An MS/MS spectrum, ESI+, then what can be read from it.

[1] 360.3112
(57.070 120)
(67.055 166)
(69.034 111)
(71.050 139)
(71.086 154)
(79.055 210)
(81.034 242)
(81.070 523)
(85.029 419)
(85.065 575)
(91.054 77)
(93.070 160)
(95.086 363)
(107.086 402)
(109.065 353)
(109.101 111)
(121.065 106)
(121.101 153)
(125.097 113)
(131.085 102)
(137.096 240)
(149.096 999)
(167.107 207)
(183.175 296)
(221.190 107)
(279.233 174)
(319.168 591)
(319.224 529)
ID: By mass alone: 149.096 C10H13O+, 137.096 C9H13O+, 131.085 C10H11+, 125.097 C8H13O+, 121.101 C9H13+, 121.065 C8H9O+, 109.101 C8H13+, 109.065 C7H9O+, 107.086 C8H11+, 95.086 C7H11+, 93.070 C7H9+, 91.054 C7H7+, 85.065 C5H9O+, 85.029 C4H5O2+, 81.070 C6H9+, 81.034 C5H5O+, 79.055 C6H7+, 71.086 C5H11+, 71.050 C4H7O+, 69.034 C4H5O+, 67.055 C5H7+, 57.070 C4H9+. Elutes at 11.3 min.

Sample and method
Instrument: Q Exactive
Method: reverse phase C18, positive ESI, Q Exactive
Material: Burger
Extract: methanol-water 1:1
Study: Burger ingredients common human diet
